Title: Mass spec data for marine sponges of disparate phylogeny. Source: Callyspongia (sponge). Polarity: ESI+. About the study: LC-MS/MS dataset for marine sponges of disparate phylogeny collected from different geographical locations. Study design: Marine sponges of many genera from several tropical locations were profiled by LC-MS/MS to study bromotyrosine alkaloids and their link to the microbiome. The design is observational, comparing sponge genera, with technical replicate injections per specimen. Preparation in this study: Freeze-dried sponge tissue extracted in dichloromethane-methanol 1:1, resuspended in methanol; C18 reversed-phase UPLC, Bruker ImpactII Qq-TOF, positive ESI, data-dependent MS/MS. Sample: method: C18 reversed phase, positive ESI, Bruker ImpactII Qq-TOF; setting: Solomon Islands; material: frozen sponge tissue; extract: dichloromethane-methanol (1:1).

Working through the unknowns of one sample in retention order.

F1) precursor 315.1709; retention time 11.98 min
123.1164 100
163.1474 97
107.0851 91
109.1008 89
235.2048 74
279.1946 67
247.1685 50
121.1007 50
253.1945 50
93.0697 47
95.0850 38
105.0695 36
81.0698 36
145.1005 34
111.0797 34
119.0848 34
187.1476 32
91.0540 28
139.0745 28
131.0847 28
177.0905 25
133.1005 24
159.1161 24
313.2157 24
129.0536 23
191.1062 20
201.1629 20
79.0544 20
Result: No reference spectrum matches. Ranked ion formulas (unconfirmed): C16H28O4P+ 0.10. Neutral losses: HCl to 279.1946, HPO3 to 235.2048. By mass alone: 163.1474 C12H19+, 159.1161 C12H15+, 145.1005 C11H13+, 133.1005 C10H13+, 131.0847 C10H11+, 123.1164 C9H15+, 121.1007 C9H13+, 119.0848 C9H11+, 109.1008 C8H13+, 107.0851 C8H11+, 105.0695 C8H9+, 95.0850 C7H11+, 93.0697 C7H9+, 91.0540 C7H7+, 81.0698 C6H9+, 79.0544 C6H7+. Often a marker: 91.0540 (benzyl or tropylium); isomers are possible.

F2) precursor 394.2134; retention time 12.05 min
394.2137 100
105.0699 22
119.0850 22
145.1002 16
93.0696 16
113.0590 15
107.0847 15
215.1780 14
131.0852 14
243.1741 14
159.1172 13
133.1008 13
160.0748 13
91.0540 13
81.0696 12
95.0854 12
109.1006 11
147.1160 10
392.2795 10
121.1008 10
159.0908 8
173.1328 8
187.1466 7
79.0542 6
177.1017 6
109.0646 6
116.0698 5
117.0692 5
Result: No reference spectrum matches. Ranked ion formulas (unconfirmed): C21H33NO4P+ 0.17. By mass alone: 173.1328 C13H17+, 159.1172 C12H15+, 159.0908 C10H11N2+, 147.1160 C11H15+, 145.1002 C11H13+, 133.1008 C10H13+, 131.0852 C10H11+, 121.1008 C9H13+, 119.0850 C9H11+, 117.0692 C9H9+, 116.0698 C5H10NO2+, 109.1006 C8H13+, 107.0847 C8H11+, 105.0699 C8H9+, 95.0854 C7H11+, 93.0696 C7H9+, 91.0540 C7H7+, 81.0696 C6H9+, 79.0542 C6H7+. Often a marker: 159.0908 (tryptophan immonium), 91.0540 (benzyl or tropylium); isomers are possible.

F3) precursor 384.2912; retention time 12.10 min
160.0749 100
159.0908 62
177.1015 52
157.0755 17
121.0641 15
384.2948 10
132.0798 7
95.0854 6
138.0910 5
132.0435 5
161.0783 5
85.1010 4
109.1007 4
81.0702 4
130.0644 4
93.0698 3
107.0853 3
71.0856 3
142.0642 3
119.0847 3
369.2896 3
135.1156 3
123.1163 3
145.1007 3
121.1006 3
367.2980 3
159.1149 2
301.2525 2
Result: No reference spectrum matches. Formula: undetermined. By mass alone: 159.0908 C10H11N2+, 157.0755 C10H9N2+, 132.0798 C9H10N+, 95.0854 C7H11+. Often a marker: 159.0908 (tryptophan immonium); isomers are possible.

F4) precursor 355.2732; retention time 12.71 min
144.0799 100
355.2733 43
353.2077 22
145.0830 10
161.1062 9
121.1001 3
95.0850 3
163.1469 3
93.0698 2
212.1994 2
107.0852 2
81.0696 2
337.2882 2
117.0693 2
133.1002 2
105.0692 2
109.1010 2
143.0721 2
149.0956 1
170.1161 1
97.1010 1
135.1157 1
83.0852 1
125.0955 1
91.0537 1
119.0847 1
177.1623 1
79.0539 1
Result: Ion C23H35N2O+, likely [M+H]+ of C23H34N2O; structure open. Likely class: Indoles and derivatives.
Annotated peaks: 144.0799 C10H10N+; 161.1062 C10H13N2+ (loss of C13H22O); 355.2733 C23H35N2O+ (precursor)

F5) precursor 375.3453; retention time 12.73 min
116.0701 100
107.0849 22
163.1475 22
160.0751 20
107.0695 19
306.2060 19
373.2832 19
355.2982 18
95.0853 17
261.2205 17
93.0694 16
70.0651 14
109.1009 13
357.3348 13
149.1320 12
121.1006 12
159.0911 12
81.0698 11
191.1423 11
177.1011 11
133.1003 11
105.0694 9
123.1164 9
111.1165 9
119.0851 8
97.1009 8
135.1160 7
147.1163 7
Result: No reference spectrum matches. Formula: undetermined. Neutral losses: H2O to 357.3348. By mass alone: 163.1475 C12H19+, 159.0911 C10H11N2+, 149.1320 C11H17+, 147.1163 C11H15+, 135.1160 C10H15+, 133.1003 C10H13+, 123.1164 C9H15+, 121.1006 C9H13+, 119.0851 C9H11+, 116.0701 C5H10NO2+, 111.1165 C8H15+, 109.1009 C8H13+, 107.0849 C8H11+, 107.0695 C4H11O3+, 105.0694 C8H9+, 97.1009 C7H13+, 95.0853 C7H11+, 93.0694 C7H9+, 81.0698 C6H9+, 70.0651 C4H8N+.

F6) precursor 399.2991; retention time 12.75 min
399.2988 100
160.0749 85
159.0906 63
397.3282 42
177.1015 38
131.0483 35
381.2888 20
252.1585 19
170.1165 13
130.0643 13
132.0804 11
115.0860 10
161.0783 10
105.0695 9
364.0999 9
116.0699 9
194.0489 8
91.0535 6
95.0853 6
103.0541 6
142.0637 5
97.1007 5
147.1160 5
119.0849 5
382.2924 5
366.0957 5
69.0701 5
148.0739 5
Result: Ion C25H39N2O2+, likely [M+H]+ of C25H38N2O2; structure open.
Annotated peaks: 69.0701 C5H9+; 91.0535 C7H7+; 95.0853 C7H11+; 97.1007 C7H13+; 103.0541 C8H7+; 105.0695 C8H9+; 115.0860 C5H11N2O+; 116.0699 C5H10NO2+; 119.0849 C9H11+; 130.0643 C9H8N+; 131.0483 C9H7O+; 132.0804 C9H10N+; 147.1160 C11H15+; 159.0906 C10H11N2+; 160.0749 C10H10NO+; 170.1165 C9H16NO2+; 177.1015 C10H13N2O+; 381.2888 C25H37N2O+ (loss of H2O); 399.2988 C25H39N2O2+ (precursor)

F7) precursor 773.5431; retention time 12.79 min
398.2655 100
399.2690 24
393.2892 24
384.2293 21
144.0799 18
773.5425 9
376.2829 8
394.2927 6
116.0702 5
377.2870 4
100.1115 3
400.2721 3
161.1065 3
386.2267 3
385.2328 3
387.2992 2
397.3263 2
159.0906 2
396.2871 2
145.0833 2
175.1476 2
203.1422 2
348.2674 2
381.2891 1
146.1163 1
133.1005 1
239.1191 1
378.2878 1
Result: Ion C46H74N2NaO6+, likely [2M+Na]+ of C23H37NO3; structure open. This ion alone may not settle the call.
Annotated peaks: 116.0702 C5H10NO2+; 144.0799 C10H10N+; 398.2655 C23H37NNaO3+; 773.5425 C46H74N2NaO6+ (precursor)

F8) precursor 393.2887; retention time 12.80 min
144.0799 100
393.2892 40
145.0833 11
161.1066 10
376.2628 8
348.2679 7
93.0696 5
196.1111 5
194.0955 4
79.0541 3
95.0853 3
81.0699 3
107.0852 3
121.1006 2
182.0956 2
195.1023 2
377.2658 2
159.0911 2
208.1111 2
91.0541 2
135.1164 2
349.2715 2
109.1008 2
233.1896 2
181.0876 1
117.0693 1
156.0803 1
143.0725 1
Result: Ion C26H37N2O+, likely [M+H]+ of C26H36N2O; structure open. Likely class: Indoles and derivatives.
Annotated peaks: 93.0696 C7H9+; 144.0799 C10H10N+; 161.1066 C10H13N2+; 194.0955 C14H12N+ (loss of C12H25NO); 196.1111 C14H14N+ (loss of C12H23NO); 348.2679 C25H34N+ (loss of CH3NO); 376.2628 C26H34NO+ (loss of NH3); 393.2892 C26H37N2O+ (precursor)

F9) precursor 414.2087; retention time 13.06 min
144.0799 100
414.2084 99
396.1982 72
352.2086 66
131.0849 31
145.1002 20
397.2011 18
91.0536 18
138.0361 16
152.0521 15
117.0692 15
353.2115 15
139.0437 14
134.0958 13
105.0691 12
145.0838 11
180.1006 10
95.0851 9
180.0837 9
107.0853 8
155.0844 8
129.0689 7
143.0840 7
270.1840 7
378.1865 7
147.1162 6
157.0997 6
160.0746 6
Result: Best ion formula, uncertain: C24H32NO3S+.
Annotated peaks: 91.0536 C7H7+; 95.0851 C7H11+; 105.0691 C8H9+; 107.0853 C8H11+; 117.0692 C9H9+; 129.0689 C10H9+; 131.0849 C10H11+; 134.0958 C9H12N+; 138.0361 C7H8NS+; 144.0799 C10H10N+; 145.1002 C11H13+; 147.1162 C11H15+; 152.0521 C8H10NS+; 155.0844 C12H11+; 160.0746 C10H10NO+; 180.0837 C10H14NS+; 180.1006 C10H14NO2+; 270.1840 C18H24NO+ (loss of C6H8O2S); 352.2086 C23H30NS+ (loss of CH2O3); 378.1865 C24H28NOS+ (loss of 2 H2O); 396.1982 C24H30NO2S+ (loss of H2O); 414.2084 C24H32NO3S+ (precursor)

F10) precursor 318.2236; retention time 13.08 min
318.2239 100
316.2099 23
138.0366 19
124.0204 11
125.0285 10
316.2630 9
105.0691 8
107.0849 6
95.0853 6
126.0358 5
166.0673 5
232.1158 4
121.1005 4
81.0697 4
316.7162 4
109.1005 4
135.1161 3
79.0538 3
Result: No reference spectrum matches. Ranked ion formulas (unconfirmed): C20H32NS+ 0.87. Assuming C20H32NS+: peaks explained: 232.1158 C14H18NS+, 166.0673 C9H12NS+, 138.0366 C7H8NS+, 135.1161 C10H15+, 124.0204 C6H6NS+, 121.1005 C9H13+, 109.1005 C8H13+, 107.0849 C8H11+, 105.0691 C8H9+, 95.0853 C7H11+, 81.0697 C6H9+, 79.0538 C6H7+.

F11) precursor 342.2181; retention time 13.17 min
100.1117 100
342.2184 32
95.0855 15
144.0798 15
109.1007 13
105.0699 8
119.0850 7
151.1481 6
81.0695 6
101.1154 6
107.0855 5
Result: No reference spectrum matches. Ranked ion formulas (unconfirmed): C20H28N3O2+ 0.13; C18H33NO3P+ 0.09. By mass alone: 151.1481 C11H19+, 144.0798 C10H10N+, 119.0850 C9H11+, 109.1007 C8H13+, 105.0699 C8H9+, 100.1117 C6H14N+, 95.0855 C7H11+, 81.0695 C6H9+.

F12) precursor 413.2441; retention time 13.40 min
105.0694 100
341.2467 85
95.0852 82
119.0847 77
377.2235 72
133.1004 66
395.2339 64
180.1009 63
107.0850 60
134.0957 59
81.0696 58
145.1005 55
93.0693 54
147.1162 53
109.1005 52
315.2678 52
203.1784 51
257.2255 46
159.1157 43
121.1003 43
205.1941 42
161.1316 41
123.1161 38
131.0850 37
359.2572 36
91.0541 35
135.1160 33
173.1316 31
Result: Best ion formula, uncertain: C23H38ClO4+.
Annotated peaks: 81.0696 C6H9+; 91.0541 C7H7+; 93.0693 C7H9+; 95.0852 C7H11+; 105.0694 C8H9+; 107.0850 C8H11+; 109.1005 C8H13+; 119.0847 C9H11+; 121.1003 C9H13+; 123.1161 C9H15+; 131.0850 C10H11+; 133.1004 C10H13+; 135.1160 C10H15+; 145.1005 C11H13+; 147.1162 C11H15+; 159.1157 C12H15+; 161.1316 C12H17+; 173.1316 C13H17+; 203.1784 C15H23+; 205.1941 C15H25+; 257.2255 C19H29+ (loss of C4H9ClO4); 315.2678 C22H35O+ (loss of CH3ClO3); 341.2467 C23H33O2+ (loss of H5ClO2); 359.2572 C23H35O3+ (loss of H3ClO); 377.2235 C23H34ClO2+ (loss of 2 H2O); 395.2339 C23H36ClO3+ (loss of H2O)

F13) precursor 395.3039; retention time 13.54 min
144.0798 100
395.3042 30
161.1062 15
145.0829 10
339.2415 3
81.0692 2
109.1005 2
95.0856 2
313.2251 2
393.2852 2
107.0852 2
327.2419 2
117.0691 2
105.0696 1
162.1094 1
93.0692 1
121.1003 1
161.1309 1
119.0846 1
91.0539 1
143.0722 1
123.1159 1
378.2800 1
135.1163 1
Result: Ion C26H39N2O+, likely [M+H]+ of C26H38N2O; structure open. Likely class: Indoles and derivatives.
Annotated peaks: 144.0798 C10H10N+; 161.1062 C10H13N2+; 395.3042 C26H39N2O+ (precursor)

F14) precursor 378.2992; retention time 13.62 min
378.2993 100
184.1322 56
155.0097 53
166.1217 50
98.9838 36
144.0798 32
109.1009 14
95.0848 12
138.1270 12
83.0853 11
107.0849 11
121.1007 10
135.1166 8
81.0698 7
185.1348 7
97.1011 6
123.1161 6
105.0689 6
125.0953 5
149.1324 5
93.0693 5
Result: Best ion formula, uncertain: C23H40NO3+.
Annotated peaks: 81.0698 C6H9+; 83.0853 C6H11+; 93.0693 C7H9+; 95.0848 C7H11+; 97.1011 C7H13+; 105.0689 C8H9+; 107.0849 C8H11+; 109.1009 C8H13+; 121.1007 C9H13+; 123.1161 C9H15+; 125.0953 C8H13O+; 135.1166 C10H15+; 138.1270 C9H16N+; 144.0798 C10H10N+; 149.1324 C11H17+; 166.1217 C10H16NO+; 184.1322 C10H18NO2+ (loss of C13H22O); 378.2993 C23H40NO3+ (precursor)

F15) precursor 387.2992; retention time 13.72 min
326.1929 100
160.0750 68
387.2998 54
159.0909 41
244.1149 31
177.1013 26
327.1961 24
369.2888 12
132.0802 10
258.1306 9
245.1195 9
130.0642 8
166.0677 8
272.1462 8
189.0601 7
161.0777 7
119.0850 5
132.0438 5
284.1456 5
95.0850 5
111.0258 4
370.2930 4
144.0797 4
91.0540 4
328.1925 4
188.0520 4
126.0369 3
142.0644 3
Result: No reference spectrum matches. Formula: undetermined. Neutral losses: H2O to 369.2888. By mass alone: 159.0909 C10H11N2+, 132.0802 C9H10N+, 130.0642 C9H8N+. Often a marker: 159.0909 (tryptophan immonium); isomers are possible.
